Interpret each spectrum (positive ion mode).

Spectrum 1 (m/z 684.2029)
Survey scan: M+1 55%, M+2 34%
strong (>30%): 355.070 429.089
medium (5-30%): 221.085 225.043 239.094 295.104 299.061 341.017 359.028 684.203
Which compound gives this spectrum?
Reads as siloxane background ion. RT = 22.8 min Energy setting: 23.

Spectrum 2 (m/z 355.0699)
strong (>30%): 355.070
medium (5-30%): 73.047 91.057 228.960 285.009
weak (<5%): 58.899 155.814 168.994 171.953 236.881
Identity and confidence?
Reads as siloxane background ion. RT = 22.8 min Energy setting: 23.

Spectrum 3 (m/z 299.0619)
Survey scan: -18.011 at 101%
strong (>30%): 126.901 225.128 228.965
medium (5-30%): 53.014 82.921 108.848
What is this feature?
Best ion formula, uncertain: C20H12OP+. Possibly formed in the source. Some main peaks are unassigned, so the spectrum may be mixed. RT = 22.8 min Energy setting: 23.

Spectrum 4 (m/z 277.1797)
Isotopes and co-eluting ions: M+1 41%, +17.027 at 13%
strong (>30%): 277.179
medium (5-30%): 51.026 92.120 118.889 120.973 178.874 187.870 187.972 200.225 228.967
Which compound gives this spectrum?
Best ion formula, uncertain: C17H25O3+. This scan alone may not settle the call. RT = 22.8 min Energy setting: 23.

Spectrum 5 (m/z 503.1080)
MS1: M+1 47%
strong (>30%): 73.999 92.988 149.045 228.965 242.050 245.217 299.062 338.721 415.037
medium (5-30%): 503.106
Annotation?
Reads as siloxane background ion. This scan alone may not settle the call. RT = 22.8 min Energy setting: 23.

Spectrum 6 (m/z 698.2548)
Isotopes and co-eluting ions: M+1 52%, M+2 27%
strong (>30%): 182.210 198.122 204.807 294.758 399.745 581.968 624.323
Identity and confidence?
Reads as siloxane background ion. This scan alone may not settle the call. RT = 22.9 min Energy setting: 23.

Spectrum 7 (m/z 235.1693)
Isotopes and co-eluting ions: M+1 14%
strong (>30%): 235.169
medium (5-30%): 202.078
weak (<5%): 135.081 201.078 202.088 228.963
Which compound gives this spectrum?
Ion formula C15H23O2+; adduct and structure open. This scan alone may not settle the call. RT = 22.9 min Energy setting: 23.

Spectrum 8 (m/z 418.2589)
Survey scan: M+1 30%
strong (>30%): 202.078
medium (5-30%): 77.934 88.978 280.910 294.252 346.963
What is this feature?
Tentative formulas, best first: C24H36NO5+, score 0.19. RT = 22.9 min Energy setting: 23.

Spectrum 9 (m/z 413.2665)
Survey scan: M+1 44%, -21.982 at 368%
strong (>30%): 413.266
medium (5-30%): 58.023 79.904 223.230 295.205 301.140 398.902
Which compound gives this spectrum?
Best ion formula, uncertain: C24H38NaO4+. This scan alone may not settle the call. RT = 22.9 min Energy setting: 23.

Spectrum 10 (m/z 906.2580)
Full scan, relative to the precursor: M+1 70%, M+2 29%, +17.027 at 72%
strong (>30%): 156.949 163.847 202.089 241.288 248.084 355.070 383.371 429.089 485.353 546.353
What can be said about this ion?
Reads as siloxane background ion. This scan alone may not settle the call. RT = 23.0 min Energy setting: 23.

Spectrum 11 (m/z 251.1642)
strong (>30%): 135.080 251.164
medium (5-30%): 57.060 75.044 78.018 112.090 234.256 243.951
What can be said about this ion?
Best ion formula, uncertain: C15H23O3+. RT = 23.0 min Energy setting: 23.

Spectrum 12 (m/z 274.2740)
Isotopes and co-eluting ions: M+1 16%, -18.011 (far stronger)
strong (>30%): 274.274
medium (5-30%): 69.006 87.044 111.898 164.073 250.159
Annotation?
Best ion formula, uncertain: C16H36NO2+. RT = 23.0 min Energy setting: 23.

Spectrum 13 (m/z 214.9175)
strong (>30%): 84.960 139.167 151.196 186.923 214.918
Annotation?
Best ion formula, uncertain: C5HClNaO4S+. This scan alone may not settle the call. RT = 23.0 min Energy setting: 23.

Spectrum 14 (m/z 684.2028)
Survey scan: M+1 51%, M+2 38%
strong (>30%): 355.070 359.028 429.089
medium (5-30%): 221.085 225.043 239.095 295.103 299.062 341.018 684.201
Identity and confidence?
Reads as siloxane background ion. RT = 23.0 min Energy setting: 23.

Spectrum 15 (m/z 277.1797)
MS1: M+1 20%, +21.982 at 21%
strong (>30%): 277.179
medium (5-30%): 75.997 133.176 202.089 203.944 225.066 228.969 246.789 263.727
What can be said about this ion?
Best ion formula, uncertain: C17H25O3+. This scan alone may not settle the call. RT = 23.0 min Energy setting: 23.

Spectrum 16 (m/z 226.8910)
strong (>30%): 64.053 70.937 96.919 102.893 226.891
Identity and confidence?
Reads as inorganic or metal-containing ion. RT = 23.0 min Energy setting: 23.

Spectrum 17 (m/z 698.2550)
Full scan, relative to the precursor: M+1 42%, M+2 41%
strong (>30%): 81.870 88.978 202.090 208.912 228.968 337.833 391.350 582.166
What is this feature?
Reads as siloxane background ion. This scan alone may not settle the call. RT = 23.1 min Energy setting: 23.

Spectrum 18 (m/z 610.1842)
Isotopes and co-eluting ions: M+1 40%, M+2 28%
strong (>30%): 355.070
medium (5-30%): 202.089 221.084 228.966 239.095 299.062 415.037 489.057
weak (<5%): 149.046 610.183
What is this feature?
Reads as siloxane background ion. RT = 23.1 min Energy setting: 23.

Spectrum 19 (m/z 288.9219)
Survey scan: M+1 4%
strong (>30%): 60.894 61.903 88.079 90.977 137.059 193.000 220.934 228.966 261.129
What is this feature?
Reads as inorganic or metal-containing ion. This scan alone may not settle the call. RT = 23.1 min Energy setting: 23.

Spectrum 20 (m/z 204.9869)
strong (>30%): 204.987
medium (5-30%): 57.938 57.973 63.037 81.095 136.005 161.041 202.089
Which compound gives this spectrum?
Reads as inorganic or metal-containing ion. This scan alone may not settle the call. RT = 23.1 min Energy setting: 23.

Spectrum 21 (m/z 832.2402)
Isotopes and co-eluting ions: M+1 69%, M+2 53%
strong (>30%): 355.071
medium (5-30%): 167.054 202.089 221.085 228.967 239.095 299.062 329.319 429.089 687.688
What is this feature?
Reads as siloxane background ion. RT = 23.1 min Energy setting: 23.

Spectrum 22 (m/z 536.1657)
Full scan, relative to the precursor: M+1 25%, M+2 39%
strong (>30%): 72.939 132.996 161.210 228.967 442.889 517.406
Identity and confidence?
Reads as siloxane background ion. This scan alone may not settle the call. RT = 23.1 min Energy setting: 23.

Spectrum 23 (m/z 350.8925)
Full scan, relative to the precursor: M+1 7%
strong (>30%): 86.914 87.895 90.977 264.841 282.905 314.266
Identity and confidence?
Reads as inorganic or metal-containing ion. RT = 23.1 min Energy setting: 23.

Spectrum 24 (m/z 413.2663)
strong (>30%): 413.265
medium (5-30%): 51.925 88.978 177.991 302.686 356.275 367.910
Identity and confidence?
Best ion formula, uncertain: C24H38NaO4+. This scan alone may not settle the call. Some main peaks are unassigned, so the spectrum may be mixed. The spectrum may be mixed. RT = 23.1 min Energy setting: 23.

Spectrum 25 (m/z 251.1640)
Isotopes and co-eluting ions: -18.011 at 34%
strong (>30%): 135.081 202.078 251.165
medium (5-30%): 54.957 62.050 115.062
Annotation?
Best ion formula, uncertain: C15H23O3+. RT = 23.1 min Energy setting: 23.

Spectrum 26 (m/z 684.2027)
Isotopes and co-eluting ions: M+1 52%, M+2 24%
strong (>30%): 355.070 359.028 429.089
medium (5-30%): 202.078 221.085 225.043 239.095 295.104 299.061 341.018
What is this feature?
Reads as siloxane background ion. RT = 23.2 min Energy setting: 23.

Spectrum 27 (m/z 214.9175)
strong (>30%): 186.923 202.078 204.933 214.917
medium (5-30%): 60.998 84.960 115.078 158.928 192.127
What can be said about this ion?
Best ion formula, uncertain: C5HClNaO4S+. This scan alone may not settle the call. RT = 23.2 min Energy setting: 23.

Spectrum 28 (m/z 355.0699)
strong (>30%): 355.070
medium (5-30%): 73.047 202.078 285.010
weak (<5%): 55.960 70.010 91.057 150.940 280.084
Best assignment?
Reads as siloxane background ion. RT = 23.2 min Energy setting: 23.

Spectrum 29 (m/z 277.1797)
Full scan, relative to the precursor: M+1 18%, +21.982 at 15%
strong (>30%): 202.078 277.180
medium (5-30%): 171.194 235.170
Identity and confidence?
Best ion formula, uncertain: C17H25O3+. This scan alone may not settle the call. RT = 23.2 min Energy setting: 23.

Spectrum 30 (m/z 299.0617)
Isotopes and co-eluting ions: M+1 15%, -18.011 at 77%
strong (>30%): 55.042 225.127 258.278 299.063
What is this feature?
Best ion formula, uncertain: C20H12OP+. Possibly formed in the source. RT = 23.2 min Energy setting: 23.

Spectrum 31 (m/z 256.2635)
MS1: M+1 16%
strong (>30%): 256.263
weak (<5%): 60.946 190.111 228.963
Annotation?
Best ion formula, uncertain: C16H34NO+. RT = 23.2 min Energy setting: 23.

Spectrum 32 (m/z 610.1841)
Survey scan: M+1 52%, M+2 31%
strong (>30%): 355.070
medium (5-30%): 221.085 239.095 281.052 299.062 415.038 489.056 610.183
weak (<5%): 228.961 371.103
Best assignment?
Reads as siloxane background ion. RT = 23.3 min Energy setting: 23.

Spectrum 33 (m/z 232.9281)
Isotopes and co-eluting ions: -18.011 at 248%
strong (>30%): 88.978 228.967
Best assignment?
Reads as inorganic or metal-containing ion. This scan alone may not settle the call. RT = 23.3 min Energy setting: 23.

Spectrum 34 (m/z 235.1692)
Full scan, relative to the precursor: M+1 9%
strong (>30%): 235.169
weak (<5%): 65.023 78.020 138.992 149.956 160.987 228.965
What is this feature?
Best ion formula, uncertain: C15H23O2+. This scan alone may not settle the call. RT = 23.3 min Energy setting: 23.

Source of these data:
Organism or sample type: Homo sapiens
MS platform: Thermo Orbitrap Exploris 240
Material: cultured fibroblast cells
Time: 24 hours post infection
Treatment: HCMV infection (TB40/E-GFP)
Strain: HFF-hTERT fibroblasts
Sample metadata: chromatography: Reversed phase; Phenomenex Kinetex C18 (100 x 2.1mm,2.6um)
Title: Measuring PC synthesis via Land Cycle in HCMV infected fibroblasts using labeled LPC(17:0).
